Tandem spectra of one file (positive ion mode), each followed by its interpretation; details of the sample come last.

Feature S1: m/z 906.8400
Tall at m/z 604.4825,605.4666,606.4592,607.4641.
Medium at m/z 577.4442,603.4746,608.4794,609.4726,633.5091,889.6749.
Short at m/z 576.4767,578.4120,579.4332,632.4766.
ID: Best ion formula, uncertain: C57H110NO6+. What was isolated is the M+2 isotope of that ion. Eluted at 1720 s.

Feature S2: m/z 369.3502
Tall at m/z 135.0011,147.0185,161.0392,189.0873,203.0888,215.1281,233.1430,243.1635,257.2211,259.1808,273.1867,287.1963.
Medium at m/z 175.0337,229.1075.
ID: The ion is C27H45+. A better scan would help confirm this. Some main peaks are unassigned, so the spectrum may be mixed. Eluted at 1722 s.

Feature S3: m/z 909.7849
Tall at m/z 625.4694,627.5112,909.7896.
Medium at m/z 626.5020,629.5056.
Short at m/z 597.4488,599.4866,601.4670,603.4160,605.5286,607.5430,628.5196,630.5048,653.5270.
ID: The ion is C57H106NaO6+. A better scan would help confirm this. Some main peaks are unassigned, so the spectrum may be mixed. Eluted at 1723 s.

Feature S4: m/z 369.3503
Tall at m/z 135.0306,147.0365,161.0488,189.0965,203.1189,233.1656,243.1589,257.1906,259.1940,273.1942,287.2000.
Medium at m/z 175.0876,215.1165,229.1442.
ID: The ion is C27H45+. A better scan would help confirm this. Some main peaks are unassigned, so the spectrum may be mixed. Eluted at 1731 s.

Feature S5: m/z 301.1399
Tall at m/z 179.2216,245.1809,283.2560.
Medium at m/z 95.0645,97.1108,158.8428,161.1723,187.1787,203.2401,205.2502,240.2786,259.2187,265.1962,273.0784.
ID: Best ion formula, uncertain: C16H22NaO4+. A better scan would help confirm this. Eluted at 1731 s.

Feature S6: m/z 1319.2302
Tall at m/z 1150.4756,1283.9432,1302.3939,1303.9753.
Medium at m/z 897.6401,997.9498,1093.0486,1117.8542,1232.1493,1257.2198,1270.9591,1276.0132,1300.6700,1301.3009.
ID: The ion is C90H160NO4+. This ion alone may not settle the call. Some main peaks are unassigned, so the spectrum may be mixed. Eluted at 1736 s.

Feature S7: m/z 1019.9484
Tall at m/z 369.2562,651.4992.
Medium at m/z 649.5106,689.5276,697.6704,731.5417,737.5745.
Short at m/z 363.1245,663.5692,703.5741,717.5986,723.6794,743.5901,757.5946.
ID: Best ion formula, uncertain: C72H123O2+. A better scan would help confirm this. Some main peaks are unassigned, so the spectrum may be mixed. Eluted at 1736 s.

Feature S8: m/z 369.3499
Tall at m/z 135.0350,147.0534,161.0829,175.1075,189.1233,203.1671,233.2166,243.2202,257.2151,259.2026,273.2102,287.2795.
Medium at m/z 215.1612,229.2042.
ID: Best ion formula, uncertain: C27H45+. A better scan would help confirm this. Some main peaks are unassigned, so the spectrum may be mixed. Eluted at 1741 s.

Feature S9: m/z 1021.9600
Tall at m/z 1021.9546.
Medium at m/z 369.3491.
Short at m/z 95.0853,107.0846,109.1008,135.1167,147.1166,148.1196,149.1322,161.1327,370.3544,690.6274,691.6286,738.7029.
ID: Low-mass fragments fit 161.1327 C12H17+, 149.1322 C11H17+, 147.1166 C11H15+, 135.1167 C10H15+, 109.1008 C8H13+, 95.0853 C7H11+. No confident formula. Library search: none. Eluted at 1742 s.

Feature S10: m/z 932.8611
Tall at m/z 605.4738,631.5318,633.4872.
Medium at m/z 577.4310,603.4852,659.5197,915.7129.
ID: The ion is C59H114NO6+. Some main peaks are unassigned, so the spectrum may be mixed. Eluted at 1745 s.

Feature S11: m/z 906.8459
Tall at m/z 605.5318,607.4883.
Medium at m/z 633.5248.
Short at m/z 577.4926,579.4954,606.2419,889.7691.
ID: Best ion formula, uncertain: C57H112NO6+. A better scan would help confirm this. Eluted at 1746 s.

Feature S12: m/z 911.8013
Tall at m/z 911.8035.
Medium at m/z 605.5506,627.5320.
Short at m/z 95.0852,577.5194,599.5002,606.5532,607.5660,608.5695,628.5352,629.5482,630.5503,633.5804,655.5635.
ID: Likely formula C57H108O6 ([M+Na]+, ion C57H108NaO6+). Class: Glycerolipids. Eluted at 1746 s.
Annotated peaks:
- 95.0852 = C7H11+
- 577.5194 = C37H69O4+
- 599.5002 = C37H68NaO4+
- 605.5506 = C39H73O4+
- 607.5660 = C39H75O4+
- 627.5320 = C39H72NaO4+
- 655.5635 = C41H76NaO4+
- 911.8035 = precursor

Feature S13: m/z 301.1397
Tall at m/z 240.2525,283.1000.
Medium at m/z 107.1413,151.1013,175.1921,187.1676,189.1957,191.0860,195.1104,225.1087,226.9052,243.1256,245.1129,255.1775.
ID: Best ion formula, uncertain: C16H22NaO4+. A better scan would help confirm this. Eluted at 1749 s.

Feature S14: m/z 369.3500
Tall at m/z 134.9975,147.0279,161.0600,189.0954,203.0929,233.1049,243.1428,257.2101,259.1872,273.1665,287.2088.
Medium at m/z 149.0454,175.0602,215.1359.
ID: The ion is C27H45+. A better scan would help confirm this. Some main peaks are unassigned, so the spectrum may be mixed. Eluted at 1751 s.

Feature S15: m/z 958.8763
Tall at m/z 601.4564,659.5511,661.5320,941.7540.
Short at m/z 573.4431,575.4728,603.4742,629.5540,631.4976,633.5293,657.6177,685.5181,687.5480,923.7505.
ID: Best ion formula, uncertain: C61H116NO6+. Eluted at 1752 s.

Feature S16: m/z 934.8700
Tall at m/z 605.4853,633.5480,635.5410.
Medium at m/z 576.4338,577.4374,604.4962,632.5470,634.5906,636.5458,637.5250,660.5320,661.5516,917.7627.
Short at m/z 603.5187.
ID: Best ion formula, uncertain: C59H114NO6+. What was isolated is the M+2 isotope of that ion. Eluted at 1753 s.

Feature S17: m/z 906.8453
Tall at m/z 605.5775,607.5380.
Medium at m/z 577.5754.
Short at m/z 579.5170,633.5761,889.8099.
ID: The ion is C57H112NO6+. A better scan would help confirm this. Eluted at 1755 s.

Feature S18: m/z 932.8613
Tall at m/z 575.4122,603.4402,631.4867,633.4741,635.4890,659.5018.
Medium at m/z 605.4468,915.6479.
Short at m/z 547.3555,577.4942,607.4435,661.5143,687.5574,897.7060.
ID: Best ion formula, uncertain: C59H114NO6+. Some main peaks are unassigned, so the spectrum may be mixed. Eluted at 1755 s.

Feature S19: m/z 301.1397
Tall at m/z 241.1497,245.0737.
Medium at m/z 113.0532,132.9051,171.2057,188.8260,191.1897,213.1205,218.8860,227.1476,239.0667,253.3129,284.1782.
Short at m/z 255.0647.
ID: Best ion formula, uncertain: C16H22NaO4+. A better scan would help confirm this. Eluted at 1758 s.

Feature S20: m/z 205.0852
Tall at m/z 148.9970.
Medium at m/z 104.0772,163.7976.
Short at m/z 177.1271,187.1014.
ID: Best ion formula, uncertain: C12H13O3+. A better scan would help confirm this. Some main peaks are unassigned, so the spectrum may be mixed. Eluted at 1758 s.

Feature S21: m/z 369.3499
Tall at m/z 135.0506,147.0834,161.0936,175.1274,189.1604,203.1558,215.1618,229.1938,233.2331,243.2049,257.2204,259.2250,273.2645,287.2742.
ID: The ion is C27H45+. A better scan would help confirm this. Some main peaks are unassigned, so the spectrum may be mixed. Eluted at 1761 s.

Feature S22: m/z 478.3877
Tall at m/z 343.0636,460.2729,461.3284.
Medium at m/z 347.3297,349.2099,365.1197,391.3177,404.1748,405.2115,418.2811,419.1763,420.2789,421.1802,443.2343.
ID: Best ion formula, uncertain: C29H52NO4+. A better scan would help confirm this. Some main peaks are unassigned, so the spectrum may be mixed. Eluted at 1765 s.

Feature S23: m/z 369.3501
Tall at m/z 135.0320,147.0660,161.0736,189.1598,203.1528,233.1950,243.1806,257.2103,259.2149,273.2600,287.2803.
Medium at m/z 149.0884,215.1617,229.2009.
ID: The ion is C27H45+. A better scan would help confirm this. Some main peaks are unassigned, so the spectrum may be mixed. Eluted at 1771 s.

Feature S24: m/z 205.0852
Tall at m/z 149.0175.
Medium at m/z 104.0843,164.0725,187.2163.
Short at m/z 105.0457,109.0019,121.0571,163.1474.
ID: Best ion formula, uncertain: C12H13O3+. A better scan would help confirm this. Some main peaks are unassigned, so the spectrum may be mixed. Eluted at 1771 s.

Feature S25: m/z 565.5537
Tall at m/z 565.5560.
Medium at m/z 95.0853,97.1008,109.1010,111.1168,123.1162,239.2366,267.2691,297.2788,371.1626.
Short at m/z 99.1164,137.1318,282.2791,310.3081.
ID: Candidate ion formulas, none certain: C37H73O3+ (score 0.73, explains 76%). If right, neutral C37H72O3, [M+H]+. If C37H73O3+: assigned ions: 297.2788 C19H37O2+, 267.2691 C18H35O+, 239.2366 C16H31O+, 137.1318 C10H17+, 123.1162 C9H15+, 111.1168 C8H15+, 109.1010 C8H13+, 99.1164 C7H15+, 97.1008 C7H13+, 95.0853 C7H11+. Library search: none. Eluted at 1776 s.

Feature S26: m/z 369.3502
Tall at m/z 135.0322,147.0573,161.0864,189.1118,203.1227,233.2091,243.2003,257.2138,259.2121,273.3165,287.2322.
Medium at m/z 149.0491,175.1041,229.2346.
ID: The ion is C27H45+. A better scan would help confirm this. Some main peaks are unassigned, so the spectrum may be mixed. Eluted at 1783 s.

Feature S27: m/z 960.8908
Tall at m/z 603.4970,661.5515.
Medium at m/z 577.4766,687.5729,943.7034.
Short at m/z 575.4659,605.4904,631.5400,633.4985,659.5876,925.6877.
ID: The ion is C61H118NO6+. A better scan would help confirm this. Some main peaks are unassigned, so the spectrum may be mixed. Eluted at 1785 s.

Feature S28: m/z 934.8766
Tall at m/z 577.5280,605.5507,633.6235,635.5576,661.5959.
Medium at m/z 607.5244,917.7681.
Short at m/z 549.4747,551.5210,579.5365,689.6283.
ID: The ion is C59H116NO6+. A better scan would help confirm this. Eluted at 1787 s.

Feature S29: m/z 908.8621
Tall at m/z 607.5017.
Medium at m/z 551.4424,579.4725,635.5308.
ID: The ion is C57H114NO6+. Some main peaks are unassigned, so the spectrum may be mixed. Eluted at 1789 s.

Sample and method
Species: Homo sapiens
Instrument: LTQ Velos ETD
Clinical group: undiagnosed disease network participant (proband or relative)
Material: blood plasma
Method: LC-MS/MS lipidomics, positive mode
Title: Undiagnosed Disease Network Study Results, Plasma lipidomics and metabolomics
